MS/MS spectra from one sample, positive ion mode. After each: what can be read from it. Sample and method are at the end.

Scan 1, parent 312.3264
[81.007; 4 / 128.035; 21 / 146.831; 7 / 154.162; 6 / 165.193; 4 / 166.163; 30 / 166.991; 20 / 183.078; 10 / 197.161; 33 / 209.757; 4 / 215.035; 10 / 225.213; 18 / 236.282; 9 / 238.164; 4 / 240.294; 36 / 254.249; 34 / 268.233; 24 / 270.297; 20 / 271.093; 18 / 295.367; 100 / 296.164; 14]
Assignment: Tentative composition C20H42NO+. This scan alone may not settle the call. Much of the strong signal is not assigned to this ion. RT = 1.0 min

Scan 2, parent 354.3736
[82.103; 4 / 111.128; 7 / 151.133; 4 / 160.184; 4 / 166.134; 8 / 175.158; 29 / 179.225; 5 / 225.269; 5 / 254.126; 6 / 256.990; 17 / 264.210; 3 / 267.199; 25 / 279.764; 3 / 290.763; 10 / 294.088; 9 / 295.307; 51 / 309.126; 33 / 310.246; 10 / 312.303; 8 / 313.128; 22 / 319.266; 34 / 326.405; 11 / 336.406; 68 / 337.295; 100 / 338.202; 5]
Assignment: Reads as siloxane background ion. This scan alone may not settle the call. RT = 1.1 min

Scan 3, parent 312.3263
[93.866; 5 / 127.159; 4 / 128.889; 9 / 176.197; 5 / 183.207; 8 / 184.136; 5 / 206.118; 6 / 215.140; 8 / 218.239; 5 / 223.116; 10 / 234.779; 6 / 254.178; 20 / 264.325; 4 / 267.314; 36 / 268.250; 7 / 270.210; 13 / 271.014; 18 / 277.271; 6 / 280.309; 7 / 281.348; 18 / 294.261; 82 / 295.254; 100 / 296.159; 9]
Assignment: Tentative composition C20H42NO+. This scan alone may not settle the call. Much of the strong signal is not assigned to this ion. RT = 2.0 min

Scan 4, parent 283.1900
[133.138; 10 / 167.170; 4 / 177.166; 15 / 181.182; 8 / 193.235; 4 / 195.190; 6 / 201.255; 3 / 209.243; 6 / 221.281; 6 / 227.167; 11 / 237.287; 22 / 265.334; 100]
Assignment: The ion is C16H27O4+. This scan alone may not settle the call. Much of the strong signal is not assigned to this ion. RT = 3.0 min

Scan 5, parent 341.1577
[121.062; 2 / 123.042; 5 (C5H8NaO2+) / 128.953; 7 / 137.057; 9 (C6H10NaO2+) / 140.143; 4 / 175.034; 3 / 177.050; 2 / 179.104; 5 (C9H16NaO2+) / 181.083; 6 (C8H14NaO3+) / 183.062; 12 (C7H12NaO4+) / 189.049; 2 / 191.067; 2 (C9H12NaO3+) / 193.083; 1 / 193.120; 8 (C10H18NaO2+) / 207.099; 4 (C10H16NaO3+) / 209.078; 44 (C9H14NaO4+) / 234.917; 1 / 235.131; 5 (C12H20NaO3+) / 253.105; 2 / 253.142; 2 / 259.092; 6 / 267.120; 48 (C12H20NaO5+ (loss of C3H6O2)) / 281.137; 3 (C13H22NaO5+ (loss of C2H4O2)) / 309.128; 2 / 323.146; 1 / 341.157; 100 (C15H26NaO7+ precursor)]
Assignment: Tentative composition C15H26NaO7+. RT = 3.4 min

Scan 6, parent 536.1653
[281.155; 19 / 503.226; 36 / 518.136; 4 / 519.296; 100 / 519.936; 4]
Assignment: Reads as siloxane background ion. This scan alone may not settle the call. RT = 3.8 min

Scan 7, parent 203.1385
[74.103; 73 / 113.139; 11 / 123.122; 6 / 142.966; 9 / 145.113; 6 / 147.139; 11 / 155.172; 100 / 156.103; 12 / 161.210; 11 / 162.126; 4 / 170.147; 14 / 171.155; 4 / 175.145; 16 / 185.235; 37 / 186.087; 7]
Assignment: Precursor loses CO to 175.145. Low-mass fragments fit 147.139 C8H19O2+. RT = 6.3 min

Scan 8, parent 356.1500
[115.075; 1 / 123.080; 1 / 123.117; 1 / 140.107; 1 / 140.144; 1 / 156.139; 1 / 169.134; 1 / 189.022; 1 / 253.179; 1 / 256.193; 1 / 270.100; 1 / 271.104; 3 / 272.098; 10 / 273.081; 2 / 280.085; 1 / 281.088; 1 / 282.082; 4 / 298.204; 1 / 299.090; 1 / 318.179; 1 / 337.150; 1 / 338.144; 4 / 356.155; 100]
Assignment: Low-mass fragments fit 156.139 C9H18NO+, 140.144 C9H18N+, 123.117 C9H15+. RT = 7.3 min

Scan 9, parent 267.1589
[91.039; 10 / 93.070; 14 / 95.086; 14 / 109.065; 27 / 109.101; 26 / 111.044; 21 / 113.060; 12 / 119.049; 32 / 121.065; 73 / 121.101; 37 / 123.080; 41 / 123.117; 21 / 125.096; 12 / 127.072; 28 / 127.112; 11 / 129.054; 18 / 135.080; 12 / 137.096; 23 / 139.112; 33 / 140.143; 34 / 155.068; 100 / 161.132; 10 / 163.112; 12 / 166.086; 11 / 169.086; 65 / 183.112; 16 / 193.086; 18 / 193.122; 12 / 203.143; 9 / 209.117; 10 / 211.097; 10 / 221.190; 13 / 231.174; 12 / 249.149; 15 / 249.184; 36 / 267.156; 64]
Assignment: Precursor loses H2O to 249.149, C6H10O4 to 121.101. Low-mass fragments fit 161.132 C12H17+, 127.112 C8H15O+, 123.117 C9H15+, 121.101 C9H13+, 109.101 C8H13+, 95.086 C7H11+, 93.070 C7H9+, 91.039 C3H7O3+. RT = 7.7 min

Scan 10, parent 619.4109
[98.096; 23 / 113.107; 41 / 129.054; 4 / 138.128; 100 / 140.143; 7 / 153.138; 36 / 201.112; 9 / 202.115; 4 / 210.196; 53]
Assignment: Low-mass fragments fit 153.138 C9H17N2+, 140.143 C9H18N+, 138.128 C9H16N+, 113.107 C6H13N2+, 98.096 C6H12N+. RT = 9.5 min

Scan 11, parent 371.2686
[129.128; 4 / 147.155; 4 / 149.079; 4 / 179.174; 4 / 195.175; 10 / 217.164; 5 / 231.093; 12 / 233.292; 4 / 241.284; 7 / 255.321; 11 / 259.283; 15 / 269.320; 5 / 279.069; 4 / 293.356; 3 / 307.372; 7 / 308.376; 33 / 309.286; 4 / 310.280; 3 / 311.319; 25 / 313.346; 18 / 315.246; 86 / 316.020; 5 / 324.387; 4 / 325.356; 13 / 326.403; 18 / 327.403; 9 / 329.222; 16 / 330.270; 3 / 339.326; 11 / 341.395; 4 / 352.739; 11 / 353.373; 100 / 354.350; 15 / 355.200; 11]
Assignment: Tentative composition C23H35N2O2+. RT = 12.0 min

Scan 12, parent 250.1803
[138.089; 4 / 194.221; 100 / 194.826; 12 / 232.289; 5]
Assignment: The ion is C15H24NO2+. This scan alone may not settle the call. Much of the strong signal is not assigned to this ion. RT = 14.5 min

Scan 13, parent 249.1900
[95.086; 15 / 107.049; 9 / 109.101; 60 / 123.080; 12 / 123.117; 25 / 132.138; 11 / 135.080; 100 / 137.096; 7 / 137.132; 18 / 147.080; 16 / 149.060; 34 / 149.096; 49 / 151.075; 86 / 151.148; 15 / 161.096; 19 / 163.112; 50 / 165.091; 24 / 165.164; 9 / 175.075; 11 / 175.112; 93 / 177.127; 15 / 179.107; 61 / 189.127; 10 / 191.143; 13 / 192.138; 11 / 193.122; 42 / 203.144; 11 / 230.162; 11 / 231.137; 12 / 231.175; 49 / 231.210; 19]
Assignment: Not annotated. RT = 15.8 min

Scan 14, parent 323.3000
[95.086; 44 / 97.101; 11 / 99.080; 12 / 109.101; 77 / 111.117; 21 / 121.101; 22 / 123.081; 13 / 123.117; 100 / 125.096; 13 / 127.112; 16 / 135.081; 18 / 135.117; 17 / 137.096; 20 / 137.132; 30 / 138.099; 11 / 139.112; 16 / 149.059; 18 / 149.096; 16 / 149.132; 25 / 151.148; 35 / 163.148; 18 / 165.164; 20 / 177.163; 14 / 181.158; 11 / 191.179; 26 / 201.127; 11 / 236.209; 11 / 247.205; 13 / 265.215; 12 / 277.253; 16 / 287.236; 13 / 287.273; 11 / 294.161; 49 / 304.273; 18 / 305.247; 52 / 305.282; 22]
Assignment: Low-mass fragments fit 123.117 C9H15+, 121.101 C9H13+, 111.117 C8H15+, 109.101 C8H13+, 97.101 C7H13+, 95.086 C7H11+. RT = 16.4 min

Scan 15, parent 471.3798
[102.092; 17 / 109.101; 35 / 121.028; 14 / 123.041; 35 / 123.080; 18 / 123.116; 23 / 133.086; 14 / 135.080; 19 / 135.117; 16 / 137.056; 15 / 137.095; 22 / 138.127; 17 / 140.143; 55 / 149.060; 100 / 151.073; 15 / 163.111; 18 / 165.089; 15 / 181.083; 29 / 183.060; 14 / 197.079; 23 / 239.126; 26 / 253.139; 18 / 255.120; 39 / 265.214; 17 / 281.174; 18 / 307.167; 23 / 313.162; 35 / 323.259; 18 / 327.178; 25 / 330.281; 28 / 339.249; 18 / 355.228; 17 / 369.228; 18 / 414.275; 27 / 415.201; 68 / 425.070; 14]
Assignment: Low-mass fragments fit 140.143 C9H18N+, 135.117 C10H15+, 123.116 C9H15+, 109.101 C8H13+, 102.092 C5H12NO+. RT = 17.2 min

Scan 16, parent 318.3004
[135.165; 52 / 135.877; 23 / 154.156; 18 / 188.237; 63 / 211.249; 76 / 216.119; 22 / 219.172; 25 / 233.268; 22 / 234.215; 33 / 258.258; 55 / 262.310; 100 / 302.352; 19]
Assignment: Tentative composition C18H40NO3+. RT = 18.7 min

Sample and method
Source: Homo sapiens
Mass spectrometer: LTQ Orbitrap Velos
Treatment: icMERS-CoV infection
Time: 24 h
Method: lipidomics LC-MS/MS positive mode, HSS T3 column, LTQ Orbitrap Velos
Material: primary human airway epithelial cells
Title: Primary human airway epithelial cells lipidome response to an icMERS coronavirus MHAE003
